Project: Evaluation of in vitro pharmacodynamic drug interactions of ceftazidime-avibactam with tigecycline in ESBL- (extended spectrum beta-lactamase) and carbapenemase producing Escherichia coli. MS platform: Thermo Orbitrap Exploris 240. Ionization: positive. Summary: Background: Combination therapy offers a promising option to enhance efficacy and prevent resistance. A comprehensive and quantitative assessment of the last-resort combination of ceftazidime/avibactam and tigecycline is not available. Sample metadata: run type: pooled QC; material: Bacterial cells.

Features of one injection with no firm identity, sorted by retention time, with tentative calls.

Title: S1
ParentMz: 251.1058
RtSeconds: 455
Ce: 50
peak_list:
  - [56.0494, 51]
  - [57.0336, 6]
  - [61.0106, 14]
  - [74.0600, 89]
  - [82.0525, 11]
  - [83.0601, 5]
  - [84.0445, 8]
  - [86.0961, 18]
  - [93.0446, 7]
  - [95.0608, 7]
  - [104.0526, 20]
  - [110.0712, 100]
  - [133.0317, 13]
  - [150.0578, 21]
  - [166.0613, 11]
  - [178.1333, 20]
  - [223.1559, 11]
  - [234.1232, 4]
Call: [M+H]+ of C9H18N2O4S; probably Thr-Met, CSCCC(NC(=O)C(N)C(C)O)C(=O)O or a near isomer. Likely class: Carboxylic acids and derivatives.
Ranked candidates for C9H18N2O4S [M+H]+: 75% Thr-Met, CSCCC(NC(=O)C(N)C(C)O)C(=O)O | 25% something else
Peaks: 56.0494 = C3H6N+ | 57.0336 = C3H5O+ | 61.0106 = C2H5S+ | 74.0600 = C3H8NO+ | 83.0601 = C4H7N2+ | 84.0445 = C4H6NO+ | 86.0961 = C5H12N+ | 93.0446 = C5H5N2+ | 95.0608 = C5H7N2+ | 104.0526 = C4H10NS+ | 133.0317 = C5H9O2S+ | 150.0578 = C5H12NO2S+

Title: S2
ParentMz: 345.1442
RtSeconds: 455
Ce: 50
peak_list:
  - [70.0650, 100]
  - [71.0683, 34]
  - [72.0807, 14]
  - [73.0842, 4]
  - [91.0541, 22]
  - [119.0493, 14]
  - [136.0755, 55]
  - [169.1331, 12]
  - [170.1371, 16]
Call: [M+H]+ of C18H20N2O5; probably Tyr-Tyr, NC(Cc1ccc(O)cc1)C(=O)NC(Cc1ccc(O)cc1)C(=O)O or a near isomer. Likely class: Carboxylic acids and derivatives. The spectrum may be mixed.
Ranked candidates for C18H20N2O5 [M+H]+: 79% Tyr-Tyr, NC(Cc1ccc(O)cc1)C(=O)NC(Cc1ccc(O)cc1)C(=O)O | 21% something else
Peaks: 70.0650 = C4H8N+ | 72.0807 = C4H10N+ | 91.0541 = C7H7+ | 119.0493 = C8H7O+ | 136.0755 = C8H10NO+

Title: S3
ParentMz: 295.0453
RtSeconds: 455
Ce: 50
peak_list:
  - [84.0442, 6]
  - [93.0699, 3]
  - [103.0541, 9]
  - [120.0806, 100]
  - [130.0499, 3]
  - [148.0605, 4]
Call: Low-mass fragments fit 103.0541 C8H7+, 84.0442 C4H6NO+. The spectrum may be mixed.

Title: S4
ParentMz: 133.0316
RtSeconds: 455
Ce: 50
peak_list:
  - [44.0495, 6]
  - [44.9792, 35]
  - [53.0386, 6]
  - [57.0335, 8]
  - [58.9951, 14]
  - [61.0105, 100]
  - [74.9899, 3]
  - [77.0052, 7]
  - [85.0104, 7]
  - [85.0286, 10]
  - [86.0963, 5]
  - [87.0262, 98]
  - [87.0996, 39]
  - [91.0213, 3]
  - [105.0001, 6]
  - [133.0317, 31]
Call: C5H9O2S+; most likely C5H8O2S as [M+H]+. No structure assigned. The spectrum may be mixed.
Ranked candidates for C5H8O2S [M+H]+: 19% 3-methylsulfanyloxolan-2-one, CSC1CCOC1=O | 81% something else
Peaks: 44.9792 = CHS+ | 53.0386 = C4H5+ | 57.0335 = C3H5O+ | 58.9951 = C2H3S+ | 61.0105 = C2H5S+ | 77.0052 = C2H5OS+ | 85.0104 = C4H5S+ | 85.0286 = C4H5O2+ | 87.0262 = C4H7S+ | 105.0001 = C3H5O2S+ | 133.0317 = C5H9O2S+ (precursor)

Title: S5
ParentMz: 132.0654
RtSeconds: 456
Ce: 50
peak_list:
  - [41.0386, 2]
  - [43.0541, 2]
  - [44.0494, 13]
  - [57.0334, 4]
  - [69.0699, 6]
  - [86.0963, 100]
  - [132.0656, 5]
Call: The ion is C5H10NO3+. Some main peaks are unassigned, so the spectrum may be mixed. The spectrum may be mixed.

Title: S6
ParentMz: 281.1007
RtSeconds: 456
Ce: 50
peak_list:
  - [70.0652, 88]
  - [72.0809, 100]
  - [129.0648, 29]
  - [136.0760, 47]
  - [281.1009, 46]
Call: C13H14N4NaO2+; most likely C13H14N4O2 as [M+Na]+. No structure assigned. A better scan would help confirm this.
Ranked candidates for C13H14N4O2 [M+Na]+: 34% 1-[2-(dimethylamino)ethyl]chromeno[3,4-d]triazol-4-one, CN(C)CCn1nnc2c(=O)oc3ccccc3c21 | 66% something else
Peaks: 70.0652 = C4H8N+ | 72.0809 = C4H10N+ | 129.0648 = C5H9N2O2+ | 136.0760 = C8H10NO+ | 281.1009 = C13H14N4NaO2+ (precursor)

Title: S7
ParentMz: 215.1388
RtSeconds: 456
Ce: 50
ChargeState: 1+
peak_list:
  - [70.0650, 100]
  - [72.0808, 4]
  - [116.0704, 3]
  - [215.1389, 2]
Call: [M+H]+ of C10H18N2O3; probably H-Pro-Val-OH, CC(C)C(NC(=O)C1CCCN1)C(=O)O or a near isomer. Likely class: Carboxylic acids and derivatives.
Ranked candidates for C10H18N2O3 [M+H]+: 78% H-Pro-Val-OH, CC(C)C(NC(=O)C1CCCN1)C(=O)O | 22% something else
Peaks: 70.0650 = C4H8N+ | 215.1389 = C10H19N2O3+ (precursor)

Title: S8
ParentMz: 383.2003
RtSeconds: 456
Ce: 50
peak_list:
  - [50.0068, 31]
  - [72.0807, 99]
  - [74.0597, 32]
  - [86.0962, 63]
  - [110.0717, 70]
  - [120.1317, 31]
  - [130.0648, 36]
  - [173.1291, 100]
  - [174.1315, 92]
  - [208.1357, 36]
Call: C18H28N3O6+; most likely C18H27N3O6 as [M+H]+. No structure assigned. What was isolated is the M+1 isotope of that ion.

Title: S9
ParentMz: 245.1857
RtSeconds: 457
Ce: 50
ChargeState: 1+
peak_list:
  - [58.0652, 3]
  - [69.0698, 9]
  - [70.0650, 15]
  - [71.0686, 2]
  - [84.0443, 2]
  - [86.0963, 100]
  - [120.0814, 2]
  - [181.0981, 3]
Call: Tentatively H-Leu-Ile-OH, CCC(C)C(NC(=O)C(N)CC(C)C)C(=O)O or a related isomer (C12H24N2O3, [M+H]+).
Peaks: 69.0698 = C5H9+ | 70.0650 = C4H8N+ | 86.0963 = C5H12N+

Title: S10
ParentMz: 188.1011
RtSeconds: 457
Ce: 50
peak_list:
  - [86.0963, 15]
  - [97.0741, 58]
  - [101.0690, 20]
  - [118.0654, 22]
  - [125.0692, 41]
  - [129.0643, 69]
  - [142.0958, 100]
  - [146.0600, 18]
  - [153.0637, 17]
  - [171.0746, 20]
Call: Neutral losses: NH3 to 171.0746, H2O + NH3 to 153.0637, CH2O2 to 142.0958. Low-mass fragments fit 86.0963 C5H12N+.

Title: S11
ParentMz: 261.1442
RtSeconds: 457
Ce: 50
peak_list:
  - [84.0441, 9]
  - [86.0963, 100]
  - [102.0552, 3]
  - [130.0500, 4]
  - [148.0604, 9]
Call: [M+H]+ of C11H20N2O5; probably Leu-Glu, CC(C)CC(N)C(=O)NC(CCC(=O)O)C(=O)O or a near isomer. Likely class: Carboxylic acids and derivatives.
Ranked candidates for C11H20N2O5 [M+H]+: 88% Leu-Glu, CC(C)CC(N)C(=O)NC(CCC(=O)O)C(=O)O | 12% something else
Peaks: 84.0441 = C4H6NO+ | 86.0963 = C5H12N+ | 148.0604 = C5H10NO4+

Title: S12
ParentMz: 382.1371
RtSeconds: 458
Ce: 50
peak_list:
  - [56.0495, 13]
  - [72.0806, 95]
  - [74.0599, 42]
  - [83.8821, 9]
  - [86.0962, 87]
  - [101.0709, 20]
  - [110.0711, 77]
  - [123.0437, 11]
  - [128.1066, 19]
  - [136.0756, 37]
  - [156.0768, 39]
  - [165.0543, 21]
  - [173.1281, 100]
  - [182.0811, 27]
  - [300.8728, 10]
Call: Tentatively Pro-Val-Glu, CC(C)C(NC(=O)C1CCCN1)C(=O)NC(CCC(=O)O)C(=O)O or a related isomer (C15H25N3O6, [M+K]+). This ion alone may not settle the call. The spectrum may be mixed.
Peaks: 56.0495 = C3H6N+ | 72.0806 = C4H10N+ | 74.0599 = C3H8NO+ | 86.0962 = C5H12N+ | 101.0709 = C4H9N2O+ | 110.0711 = C5H8N3+ | 123.0437 = C7H7O2+ | 128.1066 = C7H14NO+ | 136.0756 = C8H10NO+ | 156.0768 = C6H10N3O2+ | 165.0543 = C9H9O3+ | 173.1281 = C8H17N2O2+ | 182.0811 = C9H12NO3+

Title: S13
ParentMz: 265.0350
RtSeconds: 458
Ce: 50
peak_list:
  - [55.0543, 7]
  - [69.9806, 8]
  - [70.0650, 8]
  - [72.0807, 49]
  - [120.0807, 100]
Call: Low-mass fragments fit 55.0543 C4H7+.

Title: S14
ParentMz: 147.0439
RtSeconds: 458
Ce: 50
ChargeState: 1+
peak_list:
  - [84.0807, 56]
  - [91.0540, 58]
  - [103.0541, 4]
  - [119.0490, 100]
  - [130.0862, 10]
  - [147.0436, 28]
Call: Neutral losses: CO to 119.0490. Low-mass fragments fit 91.0540 C7H7+, 84.0807 C5H10N+.

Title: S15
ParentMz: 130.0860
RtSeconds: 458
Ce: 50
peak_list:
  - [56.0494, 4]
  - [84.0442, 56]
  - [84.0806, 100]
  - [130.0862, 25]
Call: [M+H]+ of C6H11NO2; best candidate, uncertain: Pipecolic acid, O=C(O)C1CCCCN1. Likely class: Carboxylic acids and derivatives.
Ranked candidates for C6H11NO2 [M+H]+: 70% Pipecolic acid, O=C(O)C1CCCCN1 | 30% something else
Peaks: 56.0494 = C3H6N+ | 84.0442 = C4H6NO+ | 84.0806 = C5H10N+ | 130.0862 = C6H12NO2+ (precursor)

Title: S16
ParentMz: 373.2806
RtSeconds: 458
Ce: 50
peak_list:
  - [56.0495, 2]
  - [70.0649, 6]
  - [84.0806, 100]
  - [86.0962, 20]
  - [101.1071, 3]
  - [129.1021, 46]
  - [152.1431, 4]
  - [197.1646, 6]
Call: Tentatively Leu-Lys-Leu, CC(C)CC(N)C(=O)NC(CCCCN)C(=O)NC(CC(C)C)C(=O)O or a related isomer (C18H36N4O4, [M+H]+).
Peaks: 70.0649 = C4H8N+ | 84.0806 = C5H10N+ | 86.0962 = C5H12N+ | 129.1021 = C6H13N2O+ | 197.1646 = C11H21N2O+

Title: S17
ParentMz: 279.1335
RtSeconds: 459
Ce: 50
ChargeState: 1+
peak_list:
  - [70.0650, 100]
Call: C14H19N2O4+; most likely C14H18N2O4 as [M+H]+. No structure assigned. Likely class: Carboxylic acids and derivatives.
Ranked candidates for C14H18N2O4 [M+H]+: 11% prolyltyrosine, O=C(O)C(Cc1ccc(O)cc1)NC(=O)C1CCCN1 | 89% something else
Peaks: 70.0650 = C4H8N+

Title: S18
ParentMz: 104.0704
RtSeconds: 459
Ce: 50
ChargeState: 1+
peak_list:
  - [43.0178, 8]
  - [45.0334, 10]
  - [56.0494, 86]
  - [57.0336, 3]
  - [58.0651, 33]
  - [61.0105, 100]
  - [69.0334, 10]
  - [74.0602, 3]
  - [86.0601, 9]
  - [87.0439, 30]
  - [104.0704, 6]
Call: C4H10NO2+; most likely C4H9NO2 as [M+H]+. No structure assigned.
Ranked candidates for C4H9NO2 [M+H]+: 11% (3-aminooxetan-3-yl)methanol, NC1(CO)COC1 | 89% something else
Peaks: 43.0178 = C2H3O+ | 45.0334 = C2H5O+ | 56.0494 = C3H6N+ | 58.0651 = C3H8N+ | 69.0334 = C4H5O+ | 86.0601 = C4H8NO+ | 87.0439 = C4H7O2+ | 104.0704 = C4H10NO2+ (precursor)

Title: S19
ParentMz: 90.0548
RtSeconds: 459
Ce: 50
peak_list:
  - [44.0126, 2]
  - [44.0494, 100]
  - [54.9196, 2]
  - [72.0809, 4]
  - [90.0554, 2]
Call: [M+H]+ of C3H7NO2; best candidate, uncertain: Alanine, CC(N)C(=O)O. Likely class: Carboxylic acids and derivatives.
Ranked candidates for C3H7NO2 [M+H]+: 51% Alanine, CC(N)C(=O)O | 13% Sarcosine, CNCC(=O)O | 36% something else
Peaks: 44.0494 = C2H6N+ | 90.0554 = C3H8NO2+ (precursor)

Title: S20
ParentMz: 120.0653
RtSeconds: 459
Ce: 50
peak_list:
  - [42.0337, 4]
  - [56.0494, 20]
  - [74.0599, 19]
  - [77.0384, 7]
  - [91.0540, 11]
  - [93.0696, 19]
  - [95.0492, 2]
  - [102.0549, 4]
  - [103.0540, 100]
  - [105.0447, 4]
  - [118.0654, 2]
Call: The ion is C4H10NO3+. The spectrum may be mixed.

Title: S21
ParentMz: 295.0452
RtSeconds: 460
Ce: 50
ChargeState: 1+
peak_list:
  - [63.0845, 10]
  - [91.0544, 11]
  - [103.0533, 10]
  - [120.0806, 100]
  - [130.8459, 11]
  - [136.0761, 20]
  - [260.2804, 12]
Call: Low-mass fragments fit 91.0544 C7H7+.

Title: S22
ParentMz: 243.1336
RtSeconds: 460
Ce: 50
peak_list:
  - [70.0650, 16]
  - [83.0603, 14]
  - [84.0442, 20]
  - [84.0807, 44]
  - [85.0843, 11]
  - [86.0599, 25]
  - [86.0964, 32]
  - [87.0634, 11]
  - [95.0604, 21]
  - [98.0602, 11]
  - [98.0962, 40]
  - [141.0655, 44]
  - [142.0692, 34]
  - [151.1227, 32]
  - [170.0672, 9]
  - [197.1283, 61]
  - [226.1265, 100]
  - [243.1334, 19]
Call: C11H19N2O4+; most likely C11H18N2O4 as [M+H]+. No structure assigned. Likely class: Carboxylic acids and derivatives.
Peaks: 70.0650 = C4H8N+ | 83.0603 = C4H7N2+ | 84.0442 = C4H6NO+ | 84.0807 = C5H10N+ | 86.0599 = C4H8NO+ | 86.0964 = C5H12N+ | 95.0604 = C5H7N2+ | 98.0602 = C5H8NO+ | 98.0962 = C6H12N+ | 141.0655 = C6H9N2O2+ | 151.1227 = C9H15N2+ | 197.1283 = C10H17N2O2+ | 243.1334 = C11H19N2O4+ (precursor)

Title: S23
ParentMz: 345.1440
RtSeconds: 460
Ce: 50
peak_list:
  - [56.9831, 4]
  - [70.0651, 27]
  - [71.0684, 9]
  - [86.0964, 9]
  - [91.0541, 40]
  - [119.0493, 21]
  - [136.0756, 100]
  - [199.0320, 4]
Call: [M+H]+ of C18H20N2O5; probably Tyr-Tyr, NC(Cc1ccc(O)cc1)C(=O)NC(Cc1ccc(O)cc1)C(=O)O or a near isomer. Likely class: Carboxylic acids and derivatives.
Ranked candidates for C18H20N2O5 [M+H]+: 84% Tyr-Tyr, NC(Cc1ccc(O)cc1)C(=O)NC(Cc1ccc(O)cc1)C(=O)O | 16% something else
Peaks: 70.0651 = C4H8N+ | 86.0964 = C5H12N+ | 91.0541 = C7H7+ | 119.0493 = C8H7O+ | 136.0756 = C8H10NO+

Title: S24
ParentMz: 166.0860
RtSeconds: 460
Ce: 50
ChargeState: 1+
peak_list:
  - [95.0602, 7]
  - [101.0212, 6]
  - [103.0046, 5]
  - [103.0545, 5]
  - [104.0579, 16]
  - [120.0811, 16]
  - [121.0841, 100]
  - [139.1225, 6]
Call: The ion is C9H12NO2+. Some main peaks are unassigned, so the spectrum may be mixed.

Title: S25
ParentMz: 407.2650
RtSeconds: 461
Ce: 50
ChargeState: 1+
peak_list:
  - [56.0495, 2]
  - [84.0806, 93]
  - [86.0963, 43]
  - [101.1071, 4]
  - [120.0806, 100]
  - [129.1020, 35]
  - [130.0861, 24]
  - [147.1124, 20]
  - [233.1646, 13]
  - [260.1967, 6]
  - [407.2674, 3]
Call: Tentatively phenylalanylleucyllysine, CC(C)CC(NC(=O)C(N)Cc1ccccc1)C(=O)NC(CCCCN)C(=O)O or a related isomer (C21H34N4O4, [M+H]+). Likely class: Polypeptides.
Ranked candidates for C21H34N4O4 [M+H]+: 68% phenylalanylleucyllysine, CC(C)CC(NC(=O)C(N)Cc1ccccc1)C(=O)NC(CCCCN)C(=O)O | 4% FIK, CCC(C)C(NC(=O)C(N)Cc1ccccc1)C(=O)NC(CCCCN)C(=O)O | 28% something else
Peaks: 84.0806 = C5H10N+ | 86.0963 = C5H12N+ | 120.0806 = C8H10N+ | 129.1020 = C6H13N2O+ | 130.0861 = C6H12NO2+ | 147.1124 = C6H15N2O2+ | 233.1646 = C14H21N2O+ | 260.1967 = C12H26N3O3+ | 407.2674 = C21H35N4O4+ (precursor)
